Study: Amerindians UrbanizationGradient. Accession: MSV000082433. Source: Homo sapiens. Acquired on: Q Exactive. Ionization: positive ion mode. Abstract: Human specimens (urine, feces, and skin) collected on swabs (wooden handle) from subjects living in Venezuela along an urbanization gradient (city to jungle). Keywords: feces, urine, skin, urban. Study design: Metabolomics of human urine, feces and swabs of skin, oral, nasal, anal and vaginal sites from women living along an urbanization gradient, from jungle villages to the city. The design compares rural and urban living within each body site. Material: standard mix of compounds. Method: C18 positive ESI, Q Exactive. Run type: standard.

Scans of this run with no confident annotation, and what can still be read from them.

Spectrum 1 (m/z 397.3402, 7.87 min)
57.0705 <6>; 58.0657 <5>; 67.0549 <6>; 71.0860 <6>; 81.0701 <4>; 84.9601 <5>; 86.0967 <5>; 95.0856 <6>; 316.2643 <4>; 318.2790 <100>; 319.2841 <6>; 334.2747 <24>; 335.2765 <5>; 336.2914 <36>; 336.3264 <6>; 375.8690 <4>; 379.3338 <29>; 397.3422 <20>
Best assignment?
Formula candidates: C23H45N2O3+, score 0.24. Low-mass fragments fit 95.0856 C7H11+, 71.0860 C5H11+, 67.0549 C5H7+, 57.0705 C4H9+.

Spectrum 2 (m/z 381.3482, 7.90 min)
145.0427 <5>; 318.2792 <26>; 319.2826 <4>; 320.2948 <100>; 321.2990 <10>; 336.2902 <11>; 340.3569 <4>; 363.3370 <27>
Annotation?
[M+H]+ of C23H44N2O2; a weak lead is CCCCCC=CCC=CCCCCCCCC(=O)NCCC[N+](C)(C)[O-] or something close to it.
Peaks:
363.3370 = C23H43N2O+
336.2902 = C21H38NO2+
320.2948 = C21H38NO+
318.2792 = C21H36NO+
Chance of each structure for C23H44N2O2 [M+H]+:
CCCCCC=CCC=CCCCCCCCC(=O)NCCC[N+](C)(C)[O-], p=0.37
other, p=0.63

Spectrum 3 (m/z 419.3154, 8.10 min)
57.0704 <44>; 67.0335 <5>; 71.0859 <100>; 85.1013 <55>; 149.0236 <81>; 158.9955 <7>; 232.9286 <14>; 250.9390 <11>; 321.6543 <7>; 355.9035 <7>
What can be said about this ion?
Likely formula C26H42O4 ([M+H]+, ion C26H43O4+).
Peaks:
149.0236 = C8H5O3+
85.1013 = C6H13+
71.0859 = C5H11+
57.0704 = C4H9+
Chance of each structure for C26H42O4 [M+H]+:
Diisononyl phthalate, CC(C)CCCCCCOC(=O)c1ccccc1C(=O)OCCCCCCC(C)C, p=0.30
Bis(3,5,5-trimethylhexyl) phthalate, CC(CCOC(=O)c1ccccc1C(=O)OCCC(C)CC(C)(C)C)CC(C)(C)C, p=0.05
bis(2,4-dimethylheptyl) benzene-1,2-dicarboxylate, CCCC(C)CC(C)COC(=O)c1ccccc1C(=O)OCC(C)CC(C)CCC, p=0.03
other, p=0.62

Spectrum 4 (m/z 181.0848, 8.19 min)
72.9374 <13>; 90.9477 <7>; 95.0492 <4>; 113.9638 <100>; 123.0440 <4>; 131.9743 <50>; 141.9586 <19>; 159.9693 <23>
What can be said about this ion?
Reads as inorganic or metal-containing ion.

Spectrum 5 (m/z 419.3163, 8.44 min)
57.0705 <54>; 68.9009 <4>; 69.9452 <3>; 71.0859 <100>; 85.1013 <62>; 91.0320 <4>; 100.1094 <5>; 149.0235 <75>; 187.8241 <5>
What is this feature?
Likely formula C26H42O4 ([M+H]+, ion C26H43O4+). Likely class: Benzene and substituted derivatives.
Peaks:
149.0235 = C8H5O3+
85.1013 = C6H13+
71.0859 = C5H11+
57.0705 = C4H9+
Chance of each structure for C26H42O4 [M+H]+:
Diisononyl phthalate, CC(C)CCCCCCOC(=O)c1ccccc1C(=O)OCCCCCCC(C)C, p=0.30
Bis(3,5,5-trimethylhexyl) phthalate, CC(CCOC(=O)c1ccccc1C(=O)OCCC(C)CC(C)(C)C)CC(C)(C)C, p=0.05
bis(2,4-dimethylheptyl) benzene-1,2-dicarboxylate, CCCC(C)CC(C)COC(=O)c1ccccc1C(=O)OCC(C)CC(C)CCC, p=0.03
other, p=0.62

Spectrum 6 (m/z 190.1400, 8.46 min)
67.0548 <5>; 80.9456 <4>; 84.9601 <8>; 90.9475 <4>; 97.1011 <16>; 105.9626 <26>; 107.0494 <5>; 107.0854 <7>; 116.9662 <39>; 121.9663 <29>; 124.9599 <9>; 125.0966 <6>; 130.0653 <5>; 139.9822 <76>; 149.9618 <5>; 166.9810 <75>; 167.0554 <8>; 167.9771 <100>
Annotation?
Unknown.

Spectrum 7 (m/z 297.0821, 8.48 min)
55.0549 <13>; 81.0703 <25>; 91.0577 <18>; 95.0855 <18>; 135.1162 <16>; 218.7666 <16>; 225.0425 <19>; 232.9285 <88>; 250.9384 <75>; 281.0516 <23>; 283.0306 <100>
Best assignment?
Low-mass fragments fit 95.0855 C7H11+, 81.0703 C6H9+, 55.0549 C4H7+.

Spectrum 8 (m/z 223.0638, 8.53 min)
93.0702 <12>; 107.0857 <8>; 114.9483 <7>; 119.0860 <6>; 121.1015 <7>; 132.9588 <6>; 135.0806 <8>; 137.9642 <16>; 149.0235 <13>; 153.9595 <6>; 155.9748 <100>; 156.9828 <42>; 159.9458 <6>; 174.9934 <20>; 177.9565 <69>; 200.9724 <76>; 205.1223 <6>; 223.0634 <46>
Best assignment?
Low-mass fragments fit 119.0860 C9H11+, 107.0857 C8H11+, 93.0702 C7H9+.

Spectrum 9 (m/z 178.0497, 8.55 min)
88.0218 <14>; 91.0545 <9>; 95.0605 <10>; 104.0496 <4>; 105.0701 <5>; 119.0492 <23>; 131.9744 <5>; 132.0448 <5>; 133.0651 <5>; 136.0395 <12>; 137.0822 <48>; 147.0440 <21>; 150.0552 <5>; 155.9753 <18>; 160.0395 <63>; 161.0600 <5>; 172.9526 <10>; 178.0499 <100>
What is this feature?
Ion formula C9H8NO3+; adduct and structure open.

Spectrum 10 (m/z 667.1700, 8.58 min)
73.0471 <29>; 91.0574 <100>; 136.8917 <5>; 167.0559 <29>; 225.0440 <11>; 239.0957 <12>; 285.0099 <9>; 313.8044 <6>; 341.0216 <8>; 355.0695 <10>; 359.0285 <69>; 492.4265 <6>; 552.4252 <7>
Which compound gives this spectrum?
Reads as siloxane background ion.

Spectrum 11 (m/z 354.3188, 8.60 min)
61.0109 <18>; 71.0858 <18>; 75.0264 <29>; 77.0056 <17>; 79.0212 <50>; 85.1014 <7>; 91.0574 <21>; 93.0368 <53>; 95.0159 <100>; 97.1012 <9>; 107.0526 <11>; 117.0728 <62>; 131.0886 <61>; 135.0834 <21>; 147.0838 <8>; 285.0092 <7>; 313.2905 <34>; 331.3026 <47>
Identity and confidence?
Low-mass fragments fit 97.1012 C7H13+, 85.1014 C6H13+, 71.0858 C5H11+.

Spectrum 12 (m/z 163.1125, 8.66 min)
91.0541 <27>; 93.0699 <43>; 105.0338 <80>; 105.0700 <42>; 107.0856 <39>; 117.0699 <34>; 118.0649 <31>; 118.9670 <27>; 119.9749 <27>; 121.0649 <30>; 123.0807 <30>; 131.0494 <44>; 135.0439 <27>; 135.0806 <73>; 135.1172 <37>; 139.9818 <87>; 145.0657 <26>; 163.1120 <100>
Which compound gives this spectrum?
Neutral losses: CO to 135.1172, C2H4 to 135.0806, C3H6 to 121.0649, C2H6O to 117.0699. Low-mass fragments fit 135.1172 C10H15+, 117.0699 C9H9+, 107.0856 C8H11+, 105.0700 C8H9+, 93.0699 C7H9+, 91.0541 C7H7+. Commonly read as 91.0541 (benzyl or tropylium), though other structures fit.

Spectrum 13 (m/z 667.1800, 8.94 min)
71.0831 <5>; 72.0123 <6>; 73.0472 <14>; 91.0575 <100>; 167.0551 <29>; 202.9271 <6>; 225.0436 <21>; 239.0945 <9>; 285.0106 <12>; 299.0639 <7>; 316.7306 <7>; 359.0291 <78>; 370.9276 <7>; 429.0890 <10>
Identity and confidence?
Reads as siloxane background ion.

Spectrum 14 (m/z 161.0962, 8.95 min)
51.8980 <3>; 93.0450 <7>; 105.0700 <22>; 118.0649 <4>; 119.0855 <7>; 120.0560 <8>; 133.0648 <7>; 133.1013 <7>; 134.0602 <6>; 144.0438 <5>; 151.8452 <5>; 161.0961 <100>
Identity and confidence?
Tentative composition C11H13O+.
Peaks:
161.0961 = C11H13O+ precursor
133.1013 = C10H13+
133.0648 = C9H9O+
119.0855 = C9H11+
105.0700 = C8H9+
Chance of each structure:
2a-methyl-2,7b-dihydro-1H-cyclobuta[b][1]benzofuran, CC12CCC1c1ccccc1O2 as [M+H]+, p=0.14
1,2,3,4a-tetrahydrobenzo[7]annulen-4-one, O=C1CCCC2=CC=CC=CC12 as [M+H]+, p=0.06
Loliolide, CC1(C)CC(O)CC2(C)OC(=O)C=C12 as [M+H-2H2O]+, p=0.05
other, p=0.75
